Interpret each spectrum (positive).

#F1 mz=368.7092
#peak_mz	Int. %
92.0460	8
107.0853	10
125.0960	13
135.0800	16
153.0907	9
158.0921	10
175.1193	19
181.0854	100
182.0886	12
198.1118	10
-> Small ions: 158.0921 C6H12N3O2+, 107.0853 C8H11+. No formula scored well. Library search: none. RT = 11.1 min

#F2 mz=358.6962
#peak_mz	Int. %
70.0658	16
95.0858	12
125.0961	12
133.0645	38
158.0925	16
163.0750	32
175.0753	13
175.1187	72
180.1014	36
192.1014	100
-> Small ions: 158.0925 C6H12N3O2+, 95.0858 C7H11+, 70.0658 C4H8N+. Possible markers: 70.0658 (proline immonium). No formula scored well. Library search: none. RT = 11.1 min

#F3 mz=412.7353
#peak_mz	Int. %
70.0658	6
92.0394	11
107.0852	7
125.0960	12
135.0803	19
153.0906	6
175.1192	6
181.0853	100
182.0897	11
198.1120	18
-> Small ions: 107.0852 C8H11+, 70.0658 C4H8N+. No formula scored well. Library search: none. RT = 11.2 min

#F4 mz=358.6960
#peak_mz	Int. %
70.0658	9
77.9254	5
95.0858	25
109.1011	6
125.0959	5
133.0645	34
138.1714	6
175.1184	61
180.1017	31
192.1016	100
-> Small ions: 109.1011 C8H13+, 95.0858 C7H11+, 70.0658 C4H8N+. No formula scored well. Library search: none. RT = 11.2 min

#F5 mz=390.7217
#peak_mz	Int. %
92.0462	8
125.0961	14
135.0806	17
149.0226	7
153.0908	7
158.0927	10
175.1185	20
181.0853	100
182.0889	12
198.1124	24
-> Small ions: 158.0927 C6H12N3O2+, 135.0806 C9H11O+. No formula scored well. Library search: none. RT = 11.2 min

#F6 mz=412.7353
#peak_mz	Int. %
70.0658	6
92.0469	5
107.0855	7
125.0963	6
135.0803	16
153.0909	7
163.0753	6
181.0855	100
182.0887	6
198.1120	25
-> Small ions: 125.0963 C8H13O+, 107.0855 C8H11+, 70.0658 C4H8N+. No formula scored well. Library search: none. RT = 11.2 min

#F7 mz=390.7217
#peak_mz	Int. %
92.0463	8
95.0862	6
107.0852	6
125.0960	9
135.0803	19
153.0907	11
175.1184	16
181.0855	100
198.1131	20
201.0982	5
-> Small ions: 107.0852 C8H11+, 95.0862 C7H11+. No formula scored well. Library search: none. RT = 11.2 min

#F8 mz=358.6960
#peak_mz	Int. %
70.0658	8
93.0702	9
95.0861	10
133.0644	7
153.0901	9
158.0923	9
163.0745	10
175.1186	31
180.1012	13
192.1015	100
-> Small ions: 158.0923 C6H12N3O2+, 95.0861 C7H11+, 93.0702 C7H9+, 70.0658 C4H8N+. No formula scored well. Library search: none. RT = 11.2 min

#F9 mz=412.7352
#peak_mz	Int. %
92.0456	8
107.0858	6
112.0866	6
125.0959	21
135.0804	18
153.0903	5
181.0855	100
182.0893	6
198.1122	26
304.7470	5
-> Small ions: 112.0866 C5H10N3+, 107.0858 C8H11+. No formula scored well. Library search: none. RT = 11.2 min

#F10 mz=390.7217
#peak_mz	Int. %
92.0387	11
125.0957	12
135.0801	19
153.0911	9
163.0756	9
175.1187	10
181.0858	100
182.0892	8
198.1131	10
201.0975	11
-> No formula scored well. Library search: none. RT = 11.2 min

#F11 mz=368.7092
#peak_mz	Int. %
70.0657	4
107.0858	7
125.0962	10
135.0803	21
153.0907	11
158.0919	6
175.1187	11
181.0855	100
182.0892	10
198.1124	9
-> Small ions: 125.0962 C8H13O+, 107.0858 C8H11+. No formula scored well. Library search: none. RT = 11.2 min

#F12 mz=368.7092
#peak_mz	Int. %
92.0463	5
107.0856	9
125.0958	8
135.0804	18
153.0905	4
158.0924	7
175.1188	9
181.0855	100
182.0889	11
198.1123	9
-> Small ions: 158.0924 C6H12N3O2+, 107.0856 C8H11+. No formula scored well. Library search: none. RT = 11.2 min

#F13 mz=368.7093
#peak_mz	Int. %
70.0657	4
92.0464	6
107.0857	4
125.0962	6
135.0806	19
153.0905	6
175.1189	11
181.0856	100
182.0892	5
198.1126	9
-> Small ions: 135.0806 C9H11O+, 125.0962 C8H13O+. No formula scored well. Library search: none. RT = 11.2 min

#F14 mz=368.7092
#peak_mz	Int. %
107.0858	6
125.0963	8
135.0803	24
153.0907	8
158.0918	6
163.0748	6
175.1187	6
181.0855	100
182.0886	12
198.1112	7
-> Small ions: 125.0963 C8H13O+, 107.0858 C8H11+. No formula scored well. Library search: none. RT = 11.3 min

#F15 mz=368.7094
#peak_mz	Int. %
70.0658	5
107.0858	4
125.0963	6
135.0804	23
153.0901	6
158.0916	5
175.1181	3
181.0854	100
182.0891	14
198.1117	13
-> Small ions: 125.0963 C8H13O+, 70.0658 C4H8N+. No formula scored well. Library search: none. RT = 11.3 min

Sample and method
Instrument: Q Exactive
Preparation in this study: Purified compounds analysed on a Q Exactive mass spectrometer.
Method: Q Exactive
Run type: standard
Project: Theonella swinhoei standards
